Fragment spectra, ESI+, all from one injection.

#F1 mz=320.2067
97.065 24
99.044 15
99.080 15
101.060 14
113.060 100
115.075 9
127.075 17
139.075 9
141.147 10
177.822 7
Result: Likely formula C15H26O6 ([M+NH4]+, ion C15H30NO6+). Elutes at 4.3 min.
Fragment ions: 97.065 C6H9O+ | 99.044 C5H7O2+ | 99.080 C6H11O+ | 101.060 C5H9O2+ | 113.060 C6H9O2+ | 115.075 C6H11O2+ | 127.075 C7H11O2+ | 139.075 C8H11O2+

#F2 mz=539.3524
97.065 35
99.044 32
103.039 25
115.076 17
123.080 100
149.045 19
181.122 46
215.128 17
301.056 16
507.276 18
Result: Low-mass fragments fit 103.039 C4H7O3+. Formula candidates: C25H51N2O10+ (75% of fragment height). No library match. Elutes at 4.4 min.

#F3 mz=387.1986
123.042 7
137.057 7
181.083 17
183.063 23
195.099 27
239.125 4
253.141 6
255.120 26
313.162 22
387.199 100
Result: Likely formula C17H32O8 ([M+Na]+, ion C17H32NaO8+). Elutes at 4.4 min.
Fragment ions: 123.042 C5H8NaO2+ | 137.057 C6H10NaO2+ | 181.083 C8H14NaO3+ | 183.063 C7H12NaO4+ | 195.099 C9H16NaO3+ | 239.125 C11H20NaO4+ | 253.141 C12H22NaO4+ | 255.120 C11H20NaO5+ | 387.199 precursor

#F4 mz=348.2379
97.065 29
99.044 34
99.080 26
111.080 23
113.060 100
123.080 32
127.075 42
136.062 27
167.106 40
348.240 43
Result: Tentative composition C17H34NO6+. Elutes at 4.5 min.
Fragment ions: 97.065 C6H9O+ | 99.044 C5H7O2+ | 99.080 C6H11O+ | 111.080 C7H11O+ | 113.060 C6H9O2+ | 123.080 C8H11O+ | 127.075 C7H11O2+ | 167.106 C10H15O2+ | 348.240 precursor

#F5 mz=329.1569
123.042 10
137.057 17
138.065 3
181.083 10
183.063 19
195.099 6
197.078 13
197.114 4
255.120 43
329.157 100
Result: Formula candidates: C14H26NaO7+ (98% of fragment height). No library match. Elutes at 4.3 min.

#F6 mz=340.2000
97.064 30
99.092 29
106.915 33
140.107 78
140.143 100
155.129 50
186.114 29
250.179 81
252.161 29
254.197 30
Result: Low-mass fragments fit 140.143 C9H18N+, 99.092 C5H11N2+. Formula candidates: C20H26N3O2+ (81% of fragment height). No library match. Elutes at 4.5 min.

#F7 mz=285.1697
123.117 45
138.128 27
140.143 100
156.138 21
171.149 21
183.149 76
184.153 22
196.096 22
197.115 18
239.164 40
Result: Mass differences fit CH2O2 to 239.164, C6H10O5 to 123.117. Low-mass fragments fit 140.143 C9H18N+, 138.128 C9H16N+, 123.117 C9H15+. Formula candidates: C16H21N4O+ (68% of fragment height). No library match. Elutes at 4.5 min.

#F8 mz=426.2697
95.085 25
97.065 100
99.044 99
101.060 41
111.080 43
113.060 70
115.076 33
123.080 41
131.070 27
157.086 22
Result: Likely formula C19H36O9 ([M+NH4]+, ion C19H40NO9+). Elutes at 4.5 min.
Fragment ions: 95.085 C7H11+ | 97.065 C6H9O+ | 99.044 C5H7O2+ | 101.060 C5H9O2+ | 111.080 C7H11O+ | 113.060 C6H9O2+ | 115.076 C6H11O2+ | 123.080 C8H11O+ | 131.070 C6H11O3+ | 157.086 C8H13O3+

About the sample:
Species: Homo sapiens
MS platform: LTQ Orbitrap Velos
Preparation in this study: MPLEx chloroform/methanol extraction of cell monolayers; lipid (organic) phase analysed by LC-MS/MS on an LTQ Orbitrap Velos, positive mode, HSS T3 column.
Treatment: mock infection
Material: primary human airway epithelial cells
Time: 24 h
Method: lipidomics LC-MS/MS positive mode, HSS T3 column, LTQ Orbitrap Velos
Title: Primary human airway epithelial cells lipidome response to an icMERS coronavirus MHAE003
